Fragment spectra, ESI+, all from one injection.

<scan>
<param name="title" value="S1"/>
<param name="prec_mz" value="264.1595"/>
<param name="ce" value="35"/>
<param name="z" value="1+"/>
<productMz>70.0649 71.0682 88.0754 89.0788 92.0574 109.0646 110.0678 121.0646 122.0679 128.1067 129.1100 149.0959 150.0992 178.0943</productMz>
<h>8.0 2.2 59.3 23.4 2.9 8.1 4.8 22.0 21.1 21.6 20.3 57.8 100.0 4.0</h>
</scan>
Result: Ion C15H22NO3+, likely [M+H]+ of C15H21NO3; structure open. Much of the strong signal is not assigned to this ion. RT 783 s.

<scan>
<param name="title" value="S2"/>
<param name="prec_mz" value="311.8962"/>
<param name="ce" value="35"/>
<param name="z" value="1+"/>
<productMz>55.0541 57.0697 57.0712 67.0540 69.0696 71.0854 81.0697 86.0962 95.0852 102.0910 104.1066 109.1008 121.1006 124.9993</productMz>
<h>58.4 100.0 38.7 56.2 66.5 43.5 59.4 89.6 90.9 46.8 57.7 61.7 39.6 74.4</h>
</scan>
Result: Low-mass fragments fit 109.1008 C8H13+, 104.1066 C5H14NO+, 102.0910 C5H12NO+, 95.0852 C7H11+, 86.0962 C5H12N+, 81.0697 C6H9+, 71.0854 C5H11+, 69.0696 C5H9+, 67.0540 C5H7+, 57.0697 C4H9+, 55.0541 C4H7+. No formula scored well. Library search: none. RT 784 s.

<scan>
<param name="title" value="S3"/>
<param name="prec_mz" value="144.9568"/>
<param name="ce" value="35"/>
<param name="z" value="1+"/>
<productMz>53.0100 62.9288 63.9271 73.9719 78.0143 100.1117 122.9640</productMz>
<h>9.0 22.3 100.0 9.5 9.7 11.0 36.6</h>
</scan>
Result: Reads as inorganic or metal-containing ion. RT 783 s.

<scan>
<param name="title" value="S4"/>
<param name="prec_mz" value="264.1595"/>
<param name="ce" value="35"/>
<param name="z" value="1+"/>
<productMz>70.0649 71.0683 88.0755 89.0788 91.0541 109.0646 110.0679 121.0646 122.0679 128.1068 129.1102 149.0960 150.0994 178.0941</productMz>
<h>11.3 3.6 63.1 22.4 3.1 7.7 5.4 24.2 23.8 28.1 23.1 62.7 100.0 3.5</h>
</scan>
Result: Ion C15H22NO3+, likely [M+H]+ of C15H21NO3; structure open. RT 775 s.
Chance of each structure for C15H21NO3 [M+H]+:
  1-(4-methoxyphenyl)-2-methyl-2-morpholin-4-ylpropan-1-one, COc1ccc(C(=O)C(C)(C)N2CCOCC2)cc1 (0.27)
  1-(3-methoxyphenyl)-2-methyl-2-morpholin-4-ylpropan-1-one, COc1cccc(C(=O)C(C)(C)N2CCOCC2)c1 (0.05)
  2-(4-methoxyphenyl)-2-methyl-1-morpholin-4-ylpropan-1-one, COc1ccc(C(C)(C)C(=O)N2CCOCC2)cc1 (0.04)
  something else (0.64)
Fragment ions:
  70.0649: C4H8N+
  88.0755: C4H10NO+
  109.0646: C7H9O+
  121.0646: C8H9O+
  128.1068: C7H14NO+
  149.0960: C10H13O+

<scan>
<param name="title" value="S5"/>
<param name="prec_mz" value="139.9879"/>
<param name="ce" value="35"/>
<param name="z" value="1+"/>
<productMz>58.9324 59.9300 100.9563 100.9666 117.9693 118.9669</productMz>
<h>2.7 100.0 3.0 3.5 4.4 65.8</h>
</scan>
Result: Reads as inorganic or metal-containing ion. RT 778 s.

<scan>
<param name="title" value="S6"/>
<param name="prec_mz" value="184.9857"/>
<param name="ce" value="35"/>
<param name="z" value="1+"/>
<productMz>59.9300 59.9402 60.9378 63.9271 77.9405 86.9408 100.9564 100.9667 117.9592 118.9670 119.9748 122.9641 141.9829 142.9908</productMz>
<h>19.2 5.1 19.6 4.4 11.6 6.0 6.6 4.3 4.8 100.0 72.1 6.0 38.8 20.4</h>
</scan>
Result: Reads as inorganic or metal-containing ion. RT 779 s.

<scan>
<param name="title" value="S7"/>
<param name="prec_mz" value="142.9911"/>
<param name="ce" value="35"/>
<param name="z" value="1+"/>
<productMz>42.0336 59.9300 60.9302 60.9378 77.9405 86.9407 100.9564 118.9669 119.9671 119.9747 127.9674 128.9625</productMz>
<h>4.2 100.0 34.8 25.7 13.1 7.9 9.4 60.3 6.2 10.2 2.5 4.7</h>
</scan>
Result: Reads as inorganic or metal-containing ion. RT 779 s.

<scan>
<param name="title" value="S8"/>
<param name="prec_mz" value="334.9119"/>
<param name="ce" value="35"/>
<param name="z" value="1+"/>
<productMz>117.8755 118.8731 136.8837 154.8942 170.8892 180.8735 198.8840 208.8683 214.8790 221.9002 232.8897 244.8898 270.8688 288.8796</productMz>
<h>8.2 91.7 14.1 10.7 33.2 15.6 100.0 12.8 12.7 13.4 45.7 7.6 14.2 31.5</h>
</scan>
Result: Reads as inorganic or metal-containing ion. RT 779 s.

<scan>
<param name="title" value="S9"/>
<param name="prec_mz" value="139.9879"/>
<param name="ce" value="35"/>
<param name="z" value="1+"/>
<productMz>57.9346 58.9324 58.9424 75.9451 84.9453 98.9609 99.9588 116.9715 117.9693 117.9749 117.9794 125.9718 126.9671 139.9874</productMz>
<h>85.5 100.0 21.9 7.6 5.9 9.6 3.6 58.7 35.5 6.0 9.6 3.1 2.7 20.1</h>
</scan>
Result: Reads as inorganic or metal-containing ion. RT 779 s.

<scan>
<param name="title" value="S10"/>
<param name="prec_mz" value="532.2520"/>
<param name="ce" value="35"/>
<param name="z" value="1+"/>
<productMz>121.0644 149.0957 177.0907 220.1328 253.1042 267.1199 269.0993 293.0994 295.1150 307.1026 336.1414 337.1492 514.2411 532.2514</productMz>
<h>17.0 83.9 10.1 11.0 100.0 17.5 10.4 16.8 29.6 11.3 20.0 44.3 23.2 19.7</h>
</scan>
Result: Candidate ion formulas, none certain: C26H39NNaO9+, score 0.86. If right, neutral C26H39NO9, [M+Na]+. Assuming C26H39NNaO9+: assigned ions: 337.1492 C14H25O9+, 336.1414 C15H23NNaO6+, 295.1150 C13H20NaO6+, 293.0994 C13H18NaO6+, 269.0993 C11H18NaO6+, 267.1199 C12H20NaO5+, 253.1042 C11H18NaO5+, 220.1328 C13H18NO2+, 177.0907 C11H13O2+, 149.0957 C10H13O+, 121.0644 C8H9O+. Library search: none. RT 777 s.

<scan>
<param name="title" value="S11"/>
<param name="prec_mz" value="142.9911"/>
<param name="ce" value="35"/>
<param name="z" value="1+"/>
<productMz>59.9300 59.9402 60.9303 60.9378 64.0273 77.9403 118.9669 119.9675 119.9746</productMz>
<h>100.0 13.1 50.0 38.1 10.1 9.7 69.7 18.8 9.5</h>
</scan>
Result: Reads as inorganic or metal-containing ion. RT 782 s.

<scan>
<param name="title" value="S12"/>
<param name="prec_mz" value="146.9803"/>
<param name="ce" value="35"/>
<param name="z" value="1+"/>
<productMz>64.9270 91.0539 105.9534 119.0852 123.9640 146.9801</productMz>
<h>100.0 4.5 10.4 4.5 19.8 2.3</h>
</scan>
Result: Reads as inorganic or metal-containing ion. This scan alone may not settle the call. RT 774 s.

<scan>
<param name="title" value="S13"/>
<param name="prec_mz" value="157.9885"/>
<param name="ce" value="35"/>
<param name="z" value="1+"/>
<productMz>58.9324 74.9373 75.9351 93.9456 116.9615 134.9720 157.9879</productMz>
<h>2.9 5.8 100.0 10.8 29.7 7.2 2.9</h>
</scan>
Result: Reads as inorganic or metal-containing ion. RT 783 s.

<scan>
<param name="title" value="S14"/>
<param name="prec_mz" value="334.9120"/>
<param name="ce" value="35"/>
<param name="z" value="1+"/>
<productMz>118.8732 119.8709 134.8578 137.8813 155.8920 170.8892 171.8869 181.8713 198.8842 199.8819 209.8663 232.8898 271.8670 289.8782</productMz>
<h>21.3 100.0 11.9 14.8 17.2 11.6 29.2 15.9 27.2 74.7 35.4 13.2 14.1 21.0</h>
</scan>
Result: Reads as inorganic or metal-containing ion. RT 781 s.

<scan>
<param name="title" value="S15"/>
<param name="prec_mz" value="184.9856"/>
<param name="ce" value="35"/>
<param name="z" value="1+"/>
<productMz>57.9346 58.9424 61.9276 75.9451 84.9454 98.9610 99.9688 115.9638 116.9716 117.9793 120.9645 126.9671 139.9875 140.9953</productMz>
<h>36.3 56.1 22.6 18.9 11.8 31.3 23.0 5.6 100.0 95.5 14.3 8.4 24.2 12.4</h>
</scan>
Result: Reads as inorganic or metal-containing ion. RT 778 s.

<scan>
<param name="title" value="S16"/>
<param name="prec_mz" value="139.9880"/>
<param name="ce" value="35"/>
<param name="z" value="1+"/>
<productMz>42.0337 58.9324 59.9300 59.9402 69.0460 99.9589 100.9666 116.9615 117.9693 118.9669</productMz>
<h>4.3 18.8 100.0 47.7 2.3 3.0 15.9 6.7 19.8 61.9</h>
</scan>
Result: Reads as inorganic or metal-containing ion. RT 784 s.

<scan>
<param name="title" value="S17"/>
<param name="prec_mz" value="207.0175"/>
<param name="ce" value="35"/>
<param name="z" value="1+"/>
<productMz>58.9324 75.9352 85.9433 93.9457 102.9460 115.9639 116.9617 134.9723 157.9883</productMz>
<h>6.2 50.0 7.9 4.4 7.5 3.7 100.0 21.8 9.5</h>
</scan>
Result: Reads as inorganic or metal-containing ion. RT 783 s.

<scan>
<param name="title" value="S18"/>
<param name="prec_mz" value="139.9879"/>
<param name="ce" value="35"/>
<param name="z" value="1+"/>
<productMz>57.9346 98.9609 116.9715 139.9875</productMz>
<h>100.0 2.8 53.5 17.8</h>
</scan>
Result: Reads as inorganic or metal-containing ion. RT 778 s.

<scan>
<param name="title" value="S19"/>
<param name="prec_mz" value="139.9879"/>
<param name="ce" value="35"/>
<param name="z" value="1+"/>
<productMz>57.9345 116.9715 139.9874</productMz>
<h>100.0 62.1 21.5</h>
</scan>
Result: Reads as inorganic or metal-containing ion. RT 783 s.

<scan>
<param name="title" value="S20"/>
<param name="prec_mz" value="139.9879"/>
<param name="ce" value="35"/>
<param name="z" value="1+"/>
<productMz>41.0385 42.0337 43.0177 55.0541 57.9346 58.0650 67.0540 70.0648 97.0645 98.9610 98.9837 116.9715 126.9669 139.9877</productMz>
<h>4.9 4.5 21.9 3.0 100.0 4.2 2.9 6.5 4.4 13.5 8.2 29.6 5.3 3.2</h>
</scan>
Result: Reads as inorganic or metal-containing ion. This scan alone may not settle the call. RT 775 s.

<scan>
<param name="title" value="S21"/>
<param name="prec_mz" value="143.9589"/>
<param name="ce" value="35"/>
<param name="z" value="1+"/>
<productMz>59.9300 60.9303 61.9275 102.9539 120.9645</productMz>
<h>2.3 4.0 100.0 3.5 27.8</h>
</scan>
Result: Reads as inorganic or metal-containing ion. RT 779 s.

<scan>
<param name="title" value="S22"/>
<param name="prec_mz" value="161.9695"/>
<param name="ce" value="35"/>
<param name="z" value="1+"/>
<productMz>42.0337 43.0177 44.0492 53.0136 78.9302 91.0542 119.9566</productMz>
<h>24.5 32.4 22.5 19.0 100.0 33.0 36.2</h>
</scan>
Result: Reads as inorganic or metal-containing ion. This scan alone may not settle the call. RT 780 s.

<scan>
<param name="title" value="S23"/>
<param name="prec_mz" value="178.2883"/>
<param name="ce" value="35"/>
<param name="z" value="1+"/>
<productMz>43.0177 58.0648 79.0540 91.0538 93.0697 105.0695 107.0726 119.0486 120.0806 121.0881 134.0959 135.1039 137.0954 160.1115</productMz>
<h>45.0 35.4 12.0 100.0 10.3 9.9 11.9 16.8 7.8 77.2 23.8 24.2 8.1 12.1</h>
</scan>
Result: No formula scored well. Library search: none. RT 775 s.

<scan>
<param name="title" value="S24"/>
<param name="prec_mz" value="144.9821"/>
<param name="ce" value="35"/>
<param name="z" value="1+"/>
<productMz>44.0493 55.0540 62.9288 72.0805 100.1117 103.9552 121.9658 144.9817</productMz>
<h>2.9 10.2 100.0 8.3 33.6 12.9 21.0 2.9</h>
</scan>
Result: Reads as inorganic or metal-containing ion. RT 774 s.

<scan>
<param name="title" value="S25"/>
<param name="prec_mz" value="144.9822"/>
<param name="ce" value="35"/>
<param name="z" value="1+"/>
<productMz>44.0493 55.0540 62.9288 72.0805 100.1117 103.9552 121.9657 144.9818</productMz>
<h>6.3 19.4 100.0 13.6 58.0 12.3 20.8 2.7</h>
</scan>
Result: Reads as inorganic or metal-containing ion. This scan alone may not settle the call. RT 777 s.

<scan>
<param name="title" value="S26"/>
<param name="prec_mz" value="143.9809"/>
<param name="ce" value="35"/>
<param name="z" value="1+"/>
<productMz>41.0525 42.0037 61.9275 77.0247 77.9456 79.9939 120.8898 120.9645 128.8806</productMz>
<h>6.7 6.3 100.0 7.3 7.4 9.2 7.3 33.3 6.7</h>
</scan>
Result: Reads as inorganic or metal-containing ion. The spectrum may be mixed. RT 783 s.

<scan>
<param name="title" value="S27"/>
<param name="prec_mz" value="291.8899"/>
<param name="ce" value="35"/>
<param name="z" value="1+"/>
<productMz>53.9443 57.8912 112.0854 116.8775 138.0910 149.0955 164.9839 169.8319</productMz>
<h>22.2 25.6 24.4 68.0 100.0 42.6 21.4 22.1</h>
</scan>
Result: No formula scored well. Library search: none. RT 779 s.

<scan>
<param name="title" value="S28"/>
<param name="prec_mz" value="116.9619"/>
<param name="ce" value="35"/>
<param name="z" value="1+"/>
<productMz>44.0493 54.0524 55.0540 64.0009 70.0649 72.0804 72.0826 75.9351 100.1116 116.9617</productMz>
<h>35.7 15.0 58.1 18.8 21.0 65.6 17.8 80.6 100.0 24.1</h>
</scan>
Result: No formula scored well. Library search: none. RT 780 s.

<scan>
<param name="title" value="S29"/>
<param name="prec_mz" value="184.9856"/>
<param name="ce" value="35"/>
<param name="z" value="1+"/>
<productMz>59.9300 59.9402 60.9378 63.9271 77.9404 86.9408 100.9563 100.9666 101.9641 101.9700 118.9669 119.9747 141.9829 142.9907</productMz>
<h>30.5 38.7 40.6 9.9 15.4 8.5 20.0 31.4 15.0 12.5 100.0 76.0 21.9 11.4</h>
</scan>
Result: Reads as inorganic or metal-containing ion. RT 783 s.

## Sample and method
Organism: Homo sapiens
Instrument: Thermo Orbitrap Fusion Lumos Tribrid
Method: reversed-phase positive
Material: bone marrow serum
Time: day 28 after CAR T infusion
Clinical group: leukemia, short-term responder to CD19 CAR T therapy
Treatment: CD19 CAR T cell therapy
Run details: sample source: Bone marrow serum
Title: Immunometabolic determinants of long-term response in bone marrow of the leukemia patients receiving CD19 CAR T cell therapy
